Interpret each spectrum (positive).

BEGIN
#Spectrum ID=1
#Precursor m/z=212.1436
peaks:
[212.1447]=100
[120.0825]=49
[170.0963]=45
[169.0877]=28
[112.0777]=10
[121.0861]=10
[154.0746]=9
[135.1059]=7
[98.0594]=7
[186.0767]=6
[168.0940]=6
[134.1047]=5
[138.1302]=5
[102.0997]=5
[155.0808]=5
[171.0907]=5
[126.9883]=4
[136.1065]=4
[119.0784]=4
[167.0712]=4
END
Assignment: Neutral losses: C3H6 to 170.0963. Low-mass fragments fit 170.0963 C12H12N+. Formula: undetermined. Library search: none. RT 8.8 min.

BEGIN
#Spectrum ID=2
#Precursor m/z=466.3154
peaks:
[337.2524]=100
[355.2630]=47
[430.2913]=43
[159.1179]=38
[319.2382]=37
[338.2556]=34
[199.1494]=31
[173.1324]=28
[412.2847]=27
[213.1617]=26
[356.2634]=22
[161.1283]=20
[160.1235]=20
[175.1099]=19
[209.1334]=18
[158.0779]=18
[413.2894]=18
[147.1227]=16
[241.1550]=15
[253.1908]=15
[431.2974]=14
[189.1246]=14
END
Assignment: The ion is C26H44NO6+. This scan alone may not settle the call. RT 7.1 min.

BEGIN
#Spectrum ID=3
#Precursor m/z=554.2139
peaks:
[245.1130]=100 C10H17N2O5+
[136.0768]=32
[475.3413]=25
[282.1147]=13 C20H14N2+•
[246.1196]=10
[227.1066]=8 C15H15O2+
[329.1041]=6
[229.1530]=6 C11H21N2O3+
[120.0824]=6
[263.1205]=6
[141.1039]=5
[200.1319]=5
[137.0803]=5
[285.1301]=5
[204.1143]=5
[268.0935]=5
[365.1375]=5 C22H21O5+
[199.1062]=4 C9H15N2O3+
[291.1494]=4 C19H19N2O+
[390.1511]=4
[247.1176]=4
[153.0728]=4
END
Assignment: Best ion formula, uncertain: C28H32N3O9+. This scan alone may not settle the call. (p = 0.73). RT 7.1 min.

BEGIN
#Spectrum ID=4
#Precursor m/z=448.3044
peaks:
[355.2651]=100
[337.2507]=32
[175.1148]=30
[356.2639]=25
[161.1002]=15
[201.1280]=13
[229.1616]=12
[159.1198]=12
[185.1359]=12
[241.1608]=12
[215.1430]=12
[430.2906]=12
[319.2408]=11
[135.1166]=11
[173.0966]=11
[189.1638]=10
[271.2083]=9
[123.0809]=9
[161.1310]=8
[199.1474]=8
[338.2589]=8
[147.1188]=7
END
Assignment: The ion is C26H42NO5+. This scan alone may not settle the call. RT 7.7 min.

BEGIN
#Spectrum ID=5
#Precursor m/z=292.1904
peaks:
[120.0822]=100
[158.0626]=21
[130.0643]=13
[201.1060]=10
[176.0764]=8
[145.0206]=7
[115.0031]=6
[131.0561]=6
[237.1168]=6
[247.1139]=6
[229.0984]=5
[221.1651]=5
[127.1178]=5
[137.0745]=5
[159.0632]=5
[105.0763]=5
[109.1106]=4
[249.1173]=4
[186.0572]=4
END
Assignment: The ion is C17H26NO3+. This scan alone may not settle the call. RT 8.5 min.

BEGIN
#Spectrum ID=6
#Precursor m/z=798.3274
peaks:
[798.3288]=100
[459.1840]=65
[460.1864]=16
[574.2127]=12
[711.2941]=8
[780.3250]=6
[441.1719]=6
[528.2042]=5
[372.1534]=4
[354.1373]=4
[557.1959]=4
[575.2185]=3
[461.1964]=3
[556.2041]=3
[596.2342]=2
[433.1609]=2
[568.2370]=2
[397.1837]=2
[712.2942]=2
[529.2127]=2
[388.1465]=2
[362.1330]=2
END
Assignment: Ion C35H49N7NaO13+, likely [M+Na]+ of C35H49N7O13; structure open. Class: Polypeptides. This ion alone may not settle the call. (p = 0.89). RT 7.1 min.

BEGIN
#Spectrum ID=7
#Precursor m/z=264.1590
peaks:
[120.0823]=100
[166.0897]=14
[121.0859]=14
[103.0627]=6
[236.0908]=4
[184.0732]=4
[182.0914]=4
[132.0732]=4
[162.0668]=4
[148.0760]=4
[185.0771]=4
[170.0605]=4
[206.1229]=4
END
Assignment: Best ion formula, uncertain: C15H22NO3+. This spectrum alone may not be enough to confirm it. Some main peaks are unassigned, so the spectrum may be mixed. RT 7.6 min.

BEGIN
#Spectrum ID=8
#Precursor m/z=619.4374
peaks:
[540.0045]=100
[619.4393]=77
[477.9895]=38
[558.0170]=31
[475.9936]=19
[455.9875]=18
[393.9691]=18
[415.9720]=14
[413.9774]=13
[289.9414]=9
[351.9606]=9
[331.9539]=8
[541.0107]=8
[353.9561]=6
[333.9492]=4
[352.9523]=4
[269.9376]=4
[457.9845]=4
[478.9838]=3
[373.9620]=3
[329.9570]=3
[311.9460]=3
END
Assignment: Best ion formula, uncertain: C31H64NaO10+. This ion alone may not settle the call. Some main peaks are unassigned, so the spectrum may be mixed. RT 9.4 min.

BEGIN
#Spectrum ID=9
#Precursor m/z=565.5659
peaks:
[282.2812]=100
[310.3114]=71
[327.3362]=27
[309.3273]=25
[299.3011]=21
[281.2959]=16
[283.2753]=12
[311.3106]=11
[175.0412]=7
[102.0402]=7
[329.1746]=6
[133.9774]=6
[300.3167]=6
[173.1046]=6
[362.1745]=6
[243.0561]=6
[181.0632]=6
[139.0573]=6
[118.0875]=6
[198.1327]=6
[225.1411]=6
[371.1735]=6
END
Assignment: The ion is C36H73N2O2+. This scan alone may not settle the call. RT 8.9 min.

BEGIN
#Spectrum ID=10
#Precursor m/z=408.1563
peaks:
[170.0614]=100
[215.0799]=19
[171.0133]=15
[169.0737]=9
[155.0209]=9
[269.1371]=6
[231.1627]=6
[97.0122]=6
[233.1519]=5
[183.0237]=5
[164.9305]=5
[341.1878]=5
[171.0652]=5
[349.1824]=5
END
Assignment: Best ion formula, uncertain: C22H22N3O5+. This scan alone may not settle the call. RT 8.4 min.

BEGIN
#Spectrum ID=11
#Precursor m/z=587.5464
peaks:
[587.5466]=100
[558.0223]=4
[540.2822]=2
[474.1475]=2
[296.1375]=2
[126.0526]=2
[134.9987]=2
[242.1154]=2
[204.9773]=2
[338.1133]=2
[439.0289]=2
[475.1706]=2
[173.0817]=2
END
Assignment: The ion is C36H72N2NaO2+. This ion alone may not settle the call. RT 9.8 min.

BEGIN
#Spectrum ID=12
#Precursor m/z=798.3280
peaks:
[798.3303]=100 C35H49N7NaO13+ (precursor)
[459.1884]=34
[574.2126]=20
[556.2026]=9
[780.3226]=7
[528.2115]=6
[460.1936]=6
[575.2177]=6
[711.3024]=6
[372.1500]=4
[736.3345]=4
[203.1048]=3
[781.3089]=3
[388.1538]=3
[501.2025]=3
[568.2369]=2
[245.1171]=2 C15H17O3+
[487.1863]=2
[539.1771]=2
[441.1747]=2
[322.1569]=2
[540.1722]=2
END
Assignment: Ion C35H49N7NaO13+, likely [M+Na]+ of C35H49N7O13; structure open. Class: Polypeptides. This ion alone may not settle the call. (p = 0.82). RT 7.8 min.

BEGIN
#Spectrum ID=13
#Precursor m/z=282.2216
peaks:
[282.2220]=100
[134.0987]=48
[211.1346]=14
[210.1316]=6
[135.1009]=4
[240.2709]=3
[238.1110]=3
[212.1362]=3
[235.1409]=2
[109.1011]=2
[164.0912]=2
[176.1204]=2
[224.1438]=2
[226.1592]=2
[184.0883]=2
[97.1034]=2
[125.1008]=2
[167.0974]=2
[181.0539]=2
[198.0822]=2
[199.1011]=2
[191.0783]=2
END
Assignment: The ion is C20H28N+. This scan alone may not settle the call. RT 9.8 min.

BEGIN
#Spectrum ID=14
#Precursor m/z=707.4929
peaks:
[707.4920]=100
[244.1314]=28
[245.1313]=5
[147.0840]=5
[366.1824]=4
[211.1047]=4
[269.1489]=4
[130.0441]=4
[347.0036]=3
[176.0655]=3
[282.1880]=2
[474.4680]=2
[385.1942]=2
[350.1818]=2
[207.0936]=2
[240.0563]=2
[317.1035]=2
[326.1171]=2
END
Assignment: Best ion formula, uncertain: C35H72NaO12+. This ion alone may not settle the call. RT 9.4 min.

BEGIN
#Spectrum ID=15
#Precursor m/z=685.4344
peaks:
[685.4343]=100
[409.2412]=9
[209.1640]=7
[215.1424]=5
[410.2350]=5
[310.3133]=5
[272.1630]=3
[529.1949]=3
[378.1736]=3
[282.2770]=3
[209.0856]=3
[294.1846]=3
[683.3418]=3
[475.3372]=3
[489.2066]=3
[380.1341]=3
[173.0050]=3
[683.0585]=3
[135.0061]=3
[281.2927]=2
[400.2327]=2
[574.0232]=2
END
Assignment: The ion is C42H63NaO4P+. This ion alone may not settle the call. RT 10.0 min.

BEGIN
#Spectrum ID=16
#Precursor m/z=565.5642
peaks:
[282.2787]=100 C18H36NO+
[310.3099]=75 C20H40NO+
[283.2839]=28
[309.3269]=20 C20H41N2+
[281.2948]=13 C18H37N2+
[299.3115]=12
[311.3124]=12
[327.3345]=11 C20H43N2O+
[300.3036]=5
[116.0728]=4
[312.3127]=3
[565.5648]=3 C36H73N2O2+ (precursor)
END
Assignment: Likely N-[2-(hexadecanoylamino)ethyl]octadecanamide, CCCCCCCCCCCCCCCCCC(=O)NCCNC(=O)CCCCCCCCCCCCCCC or a close isomer (C36H72N2O2, [M+H]+). (p = 0.71). RT 9.2 min.
Possible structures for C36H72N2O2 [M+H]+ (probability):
- N-[2-(hexadecanoylamino)ethyl]octadecanamide, CCCCCCCCCCCCCCCCCC(=O)NCCNC(=O)CCCCCCCCCCCCCCC: 0.71
- not listed: 0.29

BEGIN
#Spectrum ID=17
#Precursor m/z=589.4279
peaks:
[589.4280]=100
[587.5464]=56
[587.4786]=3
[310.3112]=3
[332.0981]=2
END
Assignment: Best ion formula, uncertain: C30H62NaO9+. This ion alone may not settle the call. RT 9.8 min.

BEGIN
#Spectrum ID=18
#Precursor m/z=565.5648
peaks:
[310.3106]=100 C20H40NO+
[282.2777]=95 C18H36NO+
[283.2814]=21
[281.2981]=21
[311.3161]=20
[299.3032]=19 C18H39N2O+
[309.3271]=13 C20H41N2+
[327.3346]=9 C20H43N2O+
[328.3389]=6
[310.2531]=4
[284.2815]=4
[300.3078]=3
END
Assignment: Likely N-[2-(hexadecanoylamino)ethyl]octadecanamide, CCCCCCCCCCCCCCCCCC(=O)NCCNC(=O)CCCCCCCCCCCCCCC or a close isomer (C36H72N2O2, [M+H]+). (p = 0.73). RT 9.8 min.
Possible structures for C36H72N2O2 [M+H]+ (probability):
- N-[2-(hexadecanoylamino)ethyl]octadecanamide, CCCCCCCCCCCCCCCCCC(=O)NCCNC(=O)CCCCCCCCCCCCCCC: 0.73
- not listed: 0.27

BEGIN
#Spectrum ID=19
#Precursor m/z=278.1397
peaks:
[149.0232]=100 C8H5O3+
[120.0818]=51
[103.0591]=11
[233.1322]=9
[150.0288]=9
[219.0625]=8
[251.0855]=8
[167.0362]=8
[108.0489]=7
[235.1725]=6
[114.0946]=6
[128.0342]=6 C5H6NO3+
[185.0823]=6
[186.0707]=6
[218.1094]=5
[157.0869]=5
[176.1296]=5
[95.0516]=5
[172.0624]=5
[121.0897]=4
END
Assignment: Best ion formula, uncertain: C15H20NO4+. Class: Carboxylic acids and derivatives. This scan alone may not settle the call. (p = 0.86). RT 8.7 min.

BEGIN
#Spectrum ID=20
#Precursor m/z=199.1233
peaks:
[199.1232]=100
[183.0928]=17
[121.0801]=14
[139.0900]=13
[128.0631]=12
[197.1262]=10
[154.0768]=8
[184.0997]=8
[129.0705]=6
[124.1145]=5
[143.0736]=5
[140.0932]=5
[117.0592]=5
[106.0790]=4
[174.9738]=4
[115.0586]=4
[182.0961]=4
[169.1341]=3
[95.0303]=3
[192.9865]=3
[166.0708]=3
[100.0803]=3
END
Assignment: The ion is C13H15N2+. This scan alone may not settle the call. RT 7.1 min.

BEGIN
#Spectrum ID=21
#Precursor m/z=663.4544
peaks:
[495.2661]=100 C30H40O4P+
[439.2041]=60 C26H32O4P+
[551.3302]=58 C34H48O4P+
[496.2733]=30 C30H41O4P+•
[552.3228]=22
[607.3841]=20
[663.4515]=15 C42H64O4P+ (precursor)
[440.2040]=10
[608.3859]=8
[497.2724]=8
[472.2896]=7
[383.1427]=7
[198.0195]=6
[285.0593]=6
[364.1795]=6
[468.1153]=6
[455.0517]=6
[185.0937]=5 C6H18O4P+
[221.0242]=5
[295.0448]=5
[587.4189]=5 C36H60O4P+ (C6H4 lost)
[363.1555]=5
END
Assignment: [M+H]+ of C42H63O4P, probably Tris(2,4-di-tert-butylphenyl)phosphate, CC(C)(C)c1ccc(OP(=O)(Oc2ccc(C(C)(C)C)cc2C(C)(C)C)Oc2ccc(C(C)(C)C)cc2C(C)(C)C)c(C(C)(C)C)c1. Class: Organic phosphoric acids and derivatives. (p = 0.82). RT 10.0 min.
Possible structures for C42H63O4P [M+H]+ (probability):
- Tris(2,4-di-tert-butylphenyl)phosphate, CC(C)(C)c1ccc(OP(=O)(Oc2ccc(C(C)(C)C)cc2C(C)(C)C)Oc2ccc(C(C)(C)C)cc2C(C)(C)C)c(C(C)(C)C)c1: 0.82
- not listed: 0.18

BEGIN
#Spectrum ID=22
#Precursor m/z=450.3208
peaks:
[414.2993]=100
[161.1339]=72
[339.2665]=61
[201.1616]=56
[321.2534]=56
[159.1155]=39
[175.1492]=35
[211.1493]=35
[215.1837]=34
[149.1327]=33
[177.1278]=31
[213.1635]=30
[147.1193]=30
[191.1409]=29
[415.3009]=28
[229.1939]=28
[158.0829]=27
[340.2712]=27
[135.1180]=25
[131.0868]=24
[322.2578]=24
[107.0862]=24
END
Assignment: The ion is C26H44NO5+. This scan alone may not settle the call. RT 7.4 min.

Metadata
Source: Staphylococcus aureus
MS platform: maXis
Study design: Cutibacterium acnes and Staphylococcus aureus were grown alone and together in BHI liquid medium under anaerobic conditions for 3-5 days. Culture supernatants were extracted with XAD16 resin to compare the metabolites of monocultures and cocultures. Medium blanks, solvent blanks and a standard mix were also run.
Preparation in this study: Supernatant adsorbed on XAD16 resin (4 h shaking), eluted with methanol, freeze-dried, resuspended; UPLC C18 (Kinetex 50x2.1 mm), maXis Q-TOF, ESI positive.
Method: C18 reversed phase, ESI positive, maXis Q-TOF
Material: culture supernatant XAD16 extract
Setting: anaerobic culture
Treatment: monoculture
Medium: BHI liquid medium
Strain: JE2
Title: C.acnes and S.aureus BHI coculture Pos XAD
